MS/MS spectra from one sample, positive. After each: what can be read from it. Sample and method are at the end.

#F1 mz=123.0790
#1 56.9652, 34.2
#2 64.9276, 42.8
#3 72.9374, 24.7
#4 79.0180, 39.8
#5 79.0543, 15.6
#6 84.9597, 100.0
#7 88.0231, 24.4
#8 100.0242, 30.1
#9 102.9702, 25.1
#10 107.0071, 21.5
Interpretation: Unassigned. Retention time: 2 s.

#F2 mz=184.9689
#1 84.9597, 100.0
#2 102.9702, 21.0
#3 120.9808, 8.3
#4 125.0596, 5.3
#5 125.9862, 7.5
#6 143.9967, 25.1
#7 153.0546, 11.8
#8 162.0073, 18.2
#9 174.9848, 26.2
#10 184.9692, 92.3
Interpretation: No confident match or formula. Retention time: 7 s.

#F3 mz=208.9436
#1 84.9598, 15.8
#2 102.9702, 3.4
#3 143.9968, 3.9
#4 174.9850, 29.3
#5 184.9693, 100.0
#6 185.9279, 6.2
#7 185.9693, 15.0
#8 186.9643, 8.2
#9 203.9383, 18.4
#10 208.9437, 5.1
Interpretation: Reads as inorganic or metal-containing ion. Retention time: 14 s.

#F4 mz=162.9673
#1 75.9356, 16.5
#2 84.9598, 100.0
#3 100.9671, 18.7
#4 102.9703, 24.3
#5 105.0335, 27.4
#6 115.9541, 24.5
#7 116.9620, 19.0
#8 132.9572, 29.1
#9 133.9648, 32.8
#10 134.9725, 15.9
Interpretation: Reads as inorganic or metal-containing ion. Retention time: 15 s.

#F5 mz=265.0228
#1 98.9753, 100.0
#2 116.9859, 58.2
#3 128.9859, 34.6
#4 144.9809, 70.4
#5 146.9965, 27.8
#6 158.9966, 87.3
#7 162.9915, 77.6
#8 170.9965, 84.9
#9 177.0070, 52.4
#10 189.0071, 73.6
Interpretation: Likely calcium adduct ion: CaC7H13O8+. Retention time: 16 s.

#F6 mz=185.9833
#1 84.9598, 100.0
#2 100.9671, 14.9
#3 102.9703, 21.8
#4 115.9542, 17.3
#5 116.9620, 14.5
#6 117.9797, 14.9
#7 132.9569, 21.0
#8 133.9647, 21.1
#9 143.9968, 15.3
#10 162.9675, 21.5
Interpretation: Reads as inorganic or metal-containing ion. Retention time: 16 s.

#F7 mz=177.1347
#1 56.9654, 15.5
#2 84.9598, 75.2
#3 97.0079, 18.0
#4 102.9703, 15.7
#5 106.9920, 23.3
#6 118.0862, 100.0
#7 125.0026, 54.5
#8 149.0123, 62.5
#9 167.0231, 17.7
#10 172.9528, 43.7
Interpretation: Best ion formula, uncertain: C6H17N4O2+. This spectrum alone may not be enough to confirm it. Much of the strong signal is not assigned to this ion. Retention time: 17 s.

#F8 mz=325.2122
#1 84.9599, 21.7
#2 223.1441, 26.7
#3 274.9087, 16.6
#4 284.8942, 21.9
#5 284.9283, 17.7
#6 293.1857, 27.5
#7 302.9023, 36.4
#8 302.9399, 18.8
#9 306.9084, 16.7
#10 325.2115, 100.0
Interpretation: Precursor loses CH4O to 293.1857. Retention time: 17 s.

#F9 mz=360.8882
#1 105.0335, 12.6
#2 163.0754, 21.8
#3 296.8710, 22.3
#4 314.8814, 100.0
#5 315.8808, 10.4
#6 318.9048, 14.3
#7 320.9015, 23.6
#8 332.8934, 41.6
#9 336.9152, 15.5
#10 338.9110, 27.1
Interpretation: Reads as inorganic or metal-containing ion. Retention time: 23 s.

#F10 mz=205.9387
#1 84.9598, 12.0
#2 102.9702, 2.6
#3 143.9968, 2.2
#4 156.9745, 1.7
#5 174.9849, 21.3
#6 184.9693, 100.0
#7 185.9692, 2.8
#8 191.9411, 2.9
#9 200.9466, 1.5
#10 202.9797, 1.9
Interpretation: Reads as inorganic or metal-containing ion. Retention time: 23 s.

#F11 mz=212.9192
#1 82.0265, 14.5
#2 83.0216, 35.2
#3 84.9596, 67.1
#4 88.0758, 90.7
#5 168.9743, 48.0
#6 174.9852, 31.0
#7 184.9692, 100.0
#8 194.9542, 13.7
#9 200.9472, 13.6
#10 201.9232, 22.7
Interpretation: Reads as inorganic or metal-containing ion. Retention time: 38 s.

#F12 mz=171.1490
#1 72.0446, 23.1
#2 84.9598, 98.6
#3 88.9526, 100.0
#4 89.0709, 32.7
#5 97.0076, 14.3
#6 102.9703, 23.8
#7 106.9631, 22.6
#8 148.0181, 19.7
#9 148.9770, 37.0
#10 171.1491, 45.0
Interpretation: Best ion formula, uncertain: C9H19N2O+. Much of the strong signal is not assigned to this ion. Retention time: 67 s.

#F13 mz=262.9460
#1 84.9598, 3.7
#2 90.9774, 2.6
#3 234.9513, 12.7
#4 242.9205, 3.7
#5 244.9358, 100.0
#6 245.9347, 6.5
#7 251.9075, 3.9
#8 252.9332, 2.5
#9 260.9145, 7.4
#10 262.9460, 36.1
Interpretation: Reads as inorganic or metal-containing ion. Retention time: 69 s.

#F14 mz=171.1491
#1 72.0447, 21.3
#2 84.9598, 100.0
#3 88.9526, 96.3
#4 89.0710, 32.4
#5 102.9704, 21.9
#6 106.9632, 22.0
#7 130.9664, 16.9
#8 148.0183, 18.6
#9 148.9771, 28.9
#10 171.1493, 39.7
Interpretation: Best ion formula, uncertain: C9H19N2O+. Much of the strong signal is not assigned to this ion. Retention time: 106 s.

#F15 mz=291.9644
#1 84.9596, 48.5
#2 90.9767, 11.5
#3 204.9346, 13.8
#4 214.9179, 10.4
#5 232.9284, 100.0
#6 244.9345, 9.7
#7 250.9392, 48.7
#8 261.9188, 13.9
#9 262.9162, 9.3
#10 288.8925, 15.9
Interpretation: Reads as inorganic or metal-containing ion. Retention time: 111 s.

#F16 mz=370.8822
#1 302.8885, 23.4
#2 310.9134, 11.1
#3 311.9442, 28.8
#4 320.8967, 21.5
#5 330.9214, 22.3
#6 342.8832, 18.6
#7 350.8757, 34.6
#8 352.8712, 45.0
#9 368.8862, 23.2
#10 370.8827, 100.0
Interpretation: Reads as inorganic or metal-containing ion. Retention time: 137 s.

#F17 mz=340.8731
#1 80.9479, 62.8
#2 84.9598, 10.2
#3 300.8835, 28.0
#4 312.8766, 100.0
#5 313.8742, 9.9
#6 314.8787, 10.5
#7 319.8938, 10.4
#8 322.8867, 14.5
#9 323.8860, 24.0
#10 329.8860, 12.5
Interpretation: Reads as inorganic or metal-containing ion. Retention time: 138 s.

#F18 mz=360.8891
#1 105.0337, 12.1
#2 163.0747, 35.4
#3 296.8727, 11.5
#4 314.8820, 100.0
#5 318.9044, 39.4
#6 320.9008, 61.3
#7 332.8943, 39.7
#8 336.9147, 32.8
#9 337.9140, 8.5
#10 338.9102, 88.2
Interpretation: Reads as inorganic or metal-containing ion. Retention time: 153 s.

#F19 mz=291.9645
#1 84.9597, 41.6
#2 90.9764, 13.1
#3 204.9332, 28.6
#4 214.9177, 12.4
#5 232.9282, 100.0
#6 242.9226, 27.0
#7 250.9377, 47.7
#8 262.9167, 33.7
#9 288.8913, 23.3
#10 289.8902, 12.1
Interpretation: Reads as inorganic or metal-containing ion. Retention time: 156 s.

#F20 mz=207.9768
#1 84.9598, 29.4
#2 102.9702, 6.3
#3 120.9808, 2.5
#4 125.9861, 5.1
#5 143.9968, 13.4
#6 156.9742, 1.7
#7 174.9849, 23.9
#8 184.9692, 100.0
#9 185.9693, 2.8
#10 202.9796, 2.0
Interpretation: Reads as inorganic or metal-containing ion. Retention time: 167 s.

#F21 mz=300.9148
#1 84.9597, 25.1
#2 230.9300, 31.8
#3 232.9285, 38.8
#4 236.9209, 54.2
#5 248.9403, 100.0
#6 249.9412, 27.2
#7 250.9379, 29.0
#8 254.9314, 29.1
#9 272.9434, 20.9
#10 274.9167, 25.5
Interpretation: Reads as inorganic or metal-containing ion. Retention time: 171 s.

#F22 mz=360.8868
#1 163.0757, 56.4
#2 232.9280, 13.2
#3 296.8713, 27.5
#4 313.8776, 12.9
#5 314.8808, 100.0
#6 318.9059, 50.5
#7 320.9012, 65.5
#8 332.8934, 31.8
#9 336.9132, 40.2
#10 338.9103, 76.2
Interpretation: Reads as inorganic or metal-containing ion. Retention time: 192 s.

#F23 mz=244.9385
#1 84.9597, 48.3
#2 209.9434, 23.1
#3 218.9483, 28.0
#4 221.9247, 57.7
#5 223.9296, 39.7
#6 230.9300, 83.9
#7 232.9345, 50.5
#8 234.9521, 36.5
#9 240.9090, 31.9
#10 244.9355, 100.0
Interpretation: Reads as inorganic or metal-containing ion. Retention time: 198 s.

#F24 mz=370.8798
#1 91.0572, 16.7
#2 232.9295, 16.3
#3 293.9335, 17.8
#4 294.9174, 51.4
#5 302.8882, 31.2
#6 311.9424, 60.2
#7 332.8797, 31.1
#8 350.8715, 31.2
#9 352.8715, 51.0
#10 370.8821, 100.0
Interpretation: Reads as inorganic or metal-containing ion. Retention time: 201 s.

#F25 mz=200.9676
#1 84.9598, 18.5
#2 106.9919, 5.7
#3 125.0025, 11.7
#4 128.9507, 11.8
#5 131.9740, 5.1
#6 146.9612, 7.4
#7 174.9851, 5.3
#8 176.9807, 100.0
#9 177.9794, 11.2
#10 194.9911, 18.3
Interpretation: Reads as inorganic or metal-containing ion. Retention time: 201 s.

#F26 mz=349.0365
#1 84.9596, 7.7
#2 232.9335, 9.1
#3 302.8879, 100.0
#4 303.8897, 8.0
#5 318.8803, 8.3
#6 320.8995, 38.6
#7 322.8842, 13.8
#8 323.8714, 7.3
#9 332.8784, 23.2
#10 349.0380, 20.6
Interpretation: Composition C12H14KN4O4S+; not identified further. This ion alone may not settle the call. Much of the strong signal is not assigned to this ion. Retention time: 219 s.

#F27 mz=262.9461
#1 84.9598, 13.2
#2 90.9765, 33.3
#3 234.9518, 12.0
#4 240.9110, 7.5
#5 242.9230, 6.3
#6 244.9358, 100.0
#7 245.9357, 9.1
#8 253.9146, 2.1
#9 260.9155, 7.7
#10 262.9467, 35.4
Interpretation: Reads as inorganic or metal-containing ion. Retention time: 226 s.

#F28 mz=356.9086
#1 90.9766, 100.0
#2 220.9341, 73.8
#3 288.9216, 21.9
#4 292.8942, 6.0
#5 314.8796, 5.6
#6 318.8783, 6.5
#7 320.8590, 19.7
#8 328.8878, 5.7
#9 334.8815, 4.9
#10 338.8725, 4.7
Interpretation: Reads as inorganic or metal-containing ion. Retention time: 226 s.

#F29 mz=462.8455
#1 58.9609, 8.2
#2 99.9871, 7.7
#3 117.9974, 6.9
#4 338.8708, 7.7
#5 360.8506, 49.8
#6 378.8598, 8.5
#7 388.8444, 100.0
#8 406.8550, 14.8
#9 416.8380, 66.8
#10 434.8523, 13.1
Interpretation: Reads as inorganic or metal-containing ion. Retention time: 239 s.

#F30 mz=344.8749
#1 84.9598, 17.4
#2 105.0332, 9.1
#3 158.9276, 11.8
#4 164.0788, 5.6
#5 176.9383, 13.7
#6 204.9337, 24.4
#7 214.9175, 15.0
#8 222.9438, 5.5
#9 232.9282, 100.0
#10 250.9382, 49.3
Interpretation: Reads as inorganic or metal-containing ion. Retention time: 257 s.

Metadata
Acquired on: Q Exactive
Study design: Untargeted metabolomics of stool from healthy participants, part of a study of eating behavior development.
Method: C18 RP-UHPLC, Q Exactive, positive mode
Run type: standard
Data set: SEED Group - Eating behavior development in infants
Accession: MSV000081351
